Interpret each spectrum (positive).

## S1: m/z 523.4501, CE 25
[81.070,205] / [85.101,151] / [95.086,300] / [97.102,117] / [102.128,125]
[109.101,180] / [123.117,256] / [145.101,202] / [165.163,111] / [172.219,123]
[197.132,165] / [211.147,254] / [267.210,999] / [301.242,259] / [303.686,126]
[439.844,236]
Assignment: Ion formula C36H59O2+; adduct and structure open. A better scan would help confirm this. Retention 20.7 min.

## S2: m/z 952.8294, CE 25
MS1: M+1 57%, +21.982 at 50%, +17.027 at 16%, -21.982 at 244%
[81.070,851] C6H9+ / [83.086,584] C6H11+ / [93.070,356] C7H9+ / [95.086,603] C7H11+ / [97.101,494] C7H13+
[102.128,570] / [109.101,486] C8H13+ / [121.101,577] C9H13+ / [135.116,436] / [203.179,324] C15H23+
[603.535,725] C39H71O4+ / [605.548,585] / [607.560,433] / [651.534,507] C43H71O4+ / [653.550,999] C43H73O4+
[655.566,346] C43H75O4+ / [670.483,315] / [884.770,337] C56H102NO6+ (C5H8 lost)
Assignment: Ion formula probably C61H110NO6+. Likely class: Glycerolipids. Retention 20.7 min.

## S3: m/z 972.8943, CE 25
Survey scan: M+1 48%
[79.055,42] C6H7+ / [81.070,65] C6H9+ / [88.112,999] / [91.055,53] C7H7+ / [93.070,44] C7H9+
[95.086,78] C7H11+ / [102.128,307] / [105.070,37] / [109.101,41] C8H13+ / [117.070,36]
[119.086,43] C9H11+ / [121.101,49] C9H13+ / [133.101,44] C10H13+ / [203.179,32] / [623.502,31]
[625.516,34] / [627.531,140] / [651.532,78]
Assignment: Ion formula probably C62H118NO6+. The call may need more than this one scan. Retention 20.3 min.

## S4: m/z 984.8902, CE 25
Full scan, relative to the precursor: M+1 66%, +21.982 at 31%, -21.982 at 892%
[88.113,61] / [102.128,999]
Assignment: Ion formula probably C63H118NO6+. Retention 20.3 min.

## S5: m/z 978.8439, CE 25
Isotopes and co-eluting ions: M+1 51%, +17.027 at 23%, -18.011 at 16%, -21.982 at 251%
[81.070,116] C6H9+ / [83.086,100] C6H11+ / [88.113,225] C5H14N+ / [93.070,83] C7H9+ / [95.086,127] C7H11+
[102.128,999] C6H16N+ / [105.070,66] C8H9+ / [109.101,82] C8H13+ / [122.081,245] C4H12NO3+ / [123.117,62] C9H15+
[135.117,105] C10H15+ / [147.117,72] C11H15+ / [168.048,67] / [173.131,78] / [631.565,87]
[633.581,100] / [679.568,106] / [910.780,106]
Assignment: Ion formula probably C61H113NNaO6+. Another ion of the same compound would help confirm this. Retention 20.5 min.

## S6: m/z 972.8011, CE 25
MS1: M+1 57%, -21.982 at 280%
[79.054,44] C6H7+ / [81.070,92] C6H9+ / [83.086,48] C6H11+ / [88.112,999] / [89.115,42]
[91.054,69] C7H7+ / [93.070,40] / [95.086,116] C7H11+ / [102.128,351] / [119.086,61] C9H11+
[121.101,46] C9H13+ / [133.101,39] / [135.116,46] C10H15+ / [203.180,53] C15H23+ / [341.303,40]
[625.513,75] / [627.531,149] / [651.528,63]
Assignment: Ion formula probably C63H106NO6+. Retention 20.1 min.

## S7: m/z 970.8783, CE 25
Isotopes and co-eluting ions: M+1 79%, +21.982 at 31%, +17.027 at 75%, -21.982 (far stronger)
[79.055,50] C6H7+ / [81.070,89] C6H9+ / [88.112,999] C5H14N+ / [91.054,79] C7H7+ / [93.070,38]
[95.086,103] C7H11+ / [102.128,159] C6H16N+ / [105.070,46] C8H9+ / [107.086,49] C8H11+ / [109.101,52] C8H13+
[117.070,36] / [119.085,65] C9H11+ / [121.101,43] C9H13+ / [133.101,45] C10H13+ / [623.502,62]
[625.519,137] / [649.519,71] / [885.771,36]
Assignment: Ion formula probably C60H117NNaO6+. Another ion of the same compound would help confirm this. Retention 20.3 min.

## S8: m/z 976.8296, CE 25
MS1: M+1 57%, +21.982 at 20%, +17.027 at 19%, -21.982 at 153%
[88.112,999] / [102.128,861] / [480.401,126] / [631.564,156] / [730.597,147] C45H80NO6+
[908.762,250] C62H100O4+•
Assignment: Ion formula probably C63H110NO6+. Likely class: Glycerolipids. Retention 20.5 min.

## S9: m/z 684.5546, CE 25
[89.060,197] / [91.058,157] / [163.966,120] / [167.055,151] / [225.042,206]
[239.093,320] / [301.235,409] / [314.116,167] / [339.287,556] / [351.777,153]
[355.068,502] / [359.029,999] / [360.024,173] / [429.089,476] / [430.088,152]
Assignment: Likely siloxane background ion. Retention 20.7 min.

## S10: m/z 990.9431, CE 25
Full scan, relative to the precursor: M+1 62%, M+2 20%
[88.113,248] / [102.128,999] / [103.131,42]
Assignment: Ion formula probably C63H124NO6+. A better scan would help confirm this. Retention 20.3 min.

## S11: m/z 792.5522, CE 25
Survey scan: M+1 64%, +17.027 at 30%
[79.055,117] C6H7+ / [81.070,310] C6H9+ / [83.086,160] C6H11+ / [85.102,155] C6H13+ / [91.055,159] C7H7+
[93.070,149] C7H9+ / [95.086,383] C7H11+ / [97.101,149] C7H13+ / [109.101,253] C8H13+ / [119.086,103] C9H11+
[123.117,117] C9H15+ / [131.086,114] C10H11+ / [184.073,334] C5H15NO4P+ / [495.441,198] C31H59O4+ / [519.442,234] C33H59O4+
[547.472,91] C35H63O4+ / [575.503,202] C37H67O4+ / [651.534,999]
Assignment: Ion formula C45H79NO8P+; adduct and structure open. Likely class: Glycerophospholipids. Retention 20.1 min.

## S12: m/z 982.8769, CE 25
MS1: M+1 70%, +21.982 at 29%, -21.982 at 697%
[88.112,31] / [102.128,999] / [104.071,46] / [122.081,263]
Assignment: Small ions: 122.081 C4H12NO3+, 102.128 C6H16N+. Formula: undetermined. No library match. Retention 20.4 min.

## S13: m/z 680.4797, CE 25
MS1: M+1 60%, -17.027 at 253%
[88.113,38] / [102.128,49] / [168.041,39] / [251.762,45] / [301.226,103]
[439.192,47] / [461.735,50] / [495.265,869] C30H40O4P+ (C12H27N lost) / [551.327,999] C34H48O4P+ (C8H19N lost) / [582.104,40]
[607.390,894] C38H56O4P+ (C4H11N lost) / [663.452,650]
Assignment: [M+NH4]+ of C42H63O4P; probably Tris(2,4-di-tert-butylphenyl)phosphate, CC(C)(C)c1ccc(OP(=O)(Oc2ccc(C(C)(C)C)cc2C(C)(C)C)Oc2ccc(C(C)(C)C)cc2C(C)(C)C)c(C(C)(C)C)c1 or a near isomer. Likely class: Organic phosphoric acids and derivatives. Retention 20.1 min.
Possible structures for C42H63O4P [M+NH4]+ (probability): Tris(2,4-di-tert-butylphenyl)phosphate, CC(C)(C)c1ccc(OP(=O)(Oc2ccc(C(C)(C)C)cc2C(C)(C)C)Oc2ccc(C(C)(C)C)cc2C(C)(C)C)c(C(C)(C)C)c1 (36%) | tris(3,5-ditert-butylphenyl) phosphate, CC(C)(C)c1cc(OP(=O)(Oc2cc(C(C)(C)C)cc(C(C)(C)C)c2)Oc2cc(C(C)(C)C)cc(C(C)(C)C)c2)cc(C(C)(C)C)c1 (4%) | not listed (60%)

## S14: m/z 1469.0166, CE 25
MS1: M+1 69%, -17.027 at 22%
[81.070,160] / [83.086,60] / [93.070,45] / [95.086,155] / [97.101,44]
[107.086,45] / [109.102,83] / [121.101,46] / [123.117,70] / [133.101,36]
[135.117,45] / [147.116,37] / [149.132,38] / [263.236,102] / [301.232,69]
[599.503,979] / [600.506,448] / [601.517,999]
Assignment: Ion formula C81H148NO17P2+; adduct and structure open. Some main peaks are unassigned, so the spectrum may be mixed. Retention 20.6 min.

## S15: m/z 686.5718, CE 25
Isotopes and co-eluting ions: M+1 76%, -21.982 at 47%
[81.070,180] C6H9+ / [83.086,86] C6H11+ / [93.070,100] C7H9+ / [95.086,108] C7H11+ / [109.101,122] C8H13+
[110.928,87] / [121.102,88] C9H13+ / [301.218,164] / [301.254,109] C21H33O+ / [304.972,96]
[311.236,124] / [339.289,298] C21H39O3+ / [341.305,999] C21H41O3+ / [355.066,108] / [359.031,154]
[361.024,131] / [431.085,111] / [651.533,162]
Assignment: Ion formula probably C43H76NO5+. Retention 20.2 min.

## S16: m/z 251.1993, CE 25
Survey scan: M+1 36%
[81.070,264] C6H9+ (C10H18O2 lost) / [93.070,190] C7H9+ (C9H18O2 lost) / [95.086,440] C7H11+ (C9H16O2 lost) / [98.984,257] / [107.086,201] C8H11+ (C8H16O2 lost)
[109.101,260] C8H13+ (C8H14O2 lost) / [113.096,191] C7H13O+ (C9H14O lost) / [121.101,288] C9H13+ (C7H14O2 lost) / [133.101,154] C10H13+ (C6H14O2 lost) / [135.081,161] C9H11O+ (C7H16O lost)
[135.117,161] C10H15+ (C6H12O2 lost) / [149.096,155] C10H13O+ (C6H14O lost) / [191.179,163] C14H23+ (C2H4O2 lost) / [215.179,220] C16H23+ (2 H2O lost) / [223.976,193]
[233.188,320] / [241.987,513] / [251.200,999] C16H27O2+ (precursor)
Assignment: Ion formula C16H27O2+; adduct and structure open. Retention 20.3 min.

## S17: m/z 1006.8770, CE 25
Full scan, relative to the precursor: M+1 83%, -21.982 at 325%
[85.102,32] / [88.112,57] C5H14N+ / [102.128,999] C6H16N+ / [301.214,66] C18H30NaO2+ / [301.249,47]
Assignment: Ion formula probably C63H117NNaO6+. Another ion of the same compound would help confirm this. Retention 20.3 min.

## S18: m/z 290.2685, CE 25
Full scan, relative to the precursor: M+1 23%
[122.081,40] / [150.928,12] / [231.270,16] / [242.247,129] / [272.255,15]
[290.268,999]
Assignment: Ion formula probably C16H36NO3+. Retention 20.4 min.

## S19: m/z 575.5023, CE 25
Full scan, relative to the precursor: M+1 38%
[81.070,214] C6H9+ / [83.086,85] C6H11+ / [85.102,70] C6H13+ / [93.070,40] C7H9+ / [95.086,235] C7H11+
[97.101,71] C7H13+ / [107.086,33] C8H11+ / [109.101,131] C8H13+ / [121.101,53] C9H13+ / [123.117,84] C9H15+
[135.116,33] C10H15+ / [137.132,43] C10H17+ / [161.133,28] C12H17+ / [163.148,25] C12H19+ / [239.236,75]
[263.236,58] / [313.273,24] C19H37O3+ / [575.502,999] C37H67O4+ (precursor)
Assignment: Ion C37H67O4+, likely [M+H-H2O]+ of C37H68O5; structure open. Likely class: Glycerolipids. Retention 20.5 min.

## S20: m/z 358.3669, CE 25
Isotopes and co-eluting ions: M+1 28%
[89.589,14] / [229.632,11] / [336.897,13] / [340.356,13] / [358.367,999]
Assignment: Ion formula C22H48NO2+; adduct and structure open. A better scan would help confirm this. Retention 20.6 min.

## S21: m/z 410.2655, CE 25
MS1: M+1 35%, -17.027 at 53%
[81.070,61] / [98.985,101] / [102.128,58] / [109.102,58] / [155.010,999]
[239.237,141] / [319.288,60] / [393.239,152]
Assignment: Small ions: 109.102 C8H13+, 102.128 C6H16N+, 81.070 C6H9+. Formula: undetermined. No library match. Retention 20.5 min.

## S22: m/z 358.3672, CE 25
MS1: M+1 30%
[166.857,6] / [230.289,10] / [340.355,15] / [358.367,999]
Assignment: Ion formula probably C22H48NO2+. Retention 20.2 min.

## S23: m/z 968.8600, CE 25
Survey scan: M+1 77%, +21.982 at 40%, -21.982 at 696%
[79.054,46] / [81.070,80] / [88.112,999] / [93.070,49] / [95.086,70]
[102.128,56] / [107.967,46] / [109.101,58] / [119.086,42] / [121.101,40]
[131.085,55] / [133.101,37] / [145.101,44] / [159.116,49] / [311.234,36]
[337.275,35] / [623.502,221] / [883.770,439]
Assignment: Small ions: 131.085 C10H11+, 109.101 C8H13+, 102.128 C6H16N+, 95.086 C7H11+, 88.112 C5H14N+, 81.070 C6H9+. Formula: undetermined. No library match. Retention 20.3 min.

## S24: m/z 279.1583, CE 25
[81.070,94] C6H9+ (C10H14O4 lost) / [90.977,76] / [93.070,44] C7H9+ (C9H14O4 lost) / [95.086,99] C7H11+ (C9H12O4 lost) / [107.086,44] C8H11+ (C8H12O4 lost)
[109.101,55] C8H13+ (C8H10O4 lost) / [121.101,40] / [123.117,40] / [135.081,41] C9H11O+ (C7H12O3 lost) / [135.117,36]
[147.117,46] C11H15+ (C5H8O4 lost) / [149.023,999] C8H5O3+ (C8H18O lost) / [149.096,38] / [163.111,32] / [243.211,36]
[261.221,73]
Assignment: Ion C16H23O4+, likely [M+H]+ of C16H22O4; structure open. Likely class: Benzene and substituted derivatives. The spectrum may be mixed. Retention 20.6 min.
Possible structures for C16H22O4 [M+H]+ (probability): Dibutyl phthalate, CCCCOC(=O)c1ccccc1C(=O)OCCCC (30%) | Diisobutyl phthalate, CC(C)COC(=O)c1ccccc1C(=O)OCC(C)C (8%) | di-sec-butyl phthalate, CCC(C)OC(=O)c1ccccc1C(=O)OC(C)CC (5%) | Octyl hydrogen phthalate, CCCCCCCCOC(=O)c1ccccc1C(=O)O (4%) | bis(2-methylpropyl) benzene-1,4-dicarboxylate, CC(C)COC(=O)c1ccc(C(=O)OCC(C)C)cc1 (4%) | not listed (49%)

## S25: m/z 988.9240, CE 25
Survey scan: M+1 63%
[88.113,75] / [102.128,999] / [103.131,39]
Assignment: Ion formula probably C63H122NO6+. Retention 20.0 min.

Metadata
Mass spectrometer: Thermo Q Exactive Plus Orbitrap
Sample: run type: pooled QC; method: positive mode, reversed phase C18; material: Liver; chromatography: Reversed phase; ACQUITY UPLC CSH C18 (100 x 2.1mm,1.7um)
Title: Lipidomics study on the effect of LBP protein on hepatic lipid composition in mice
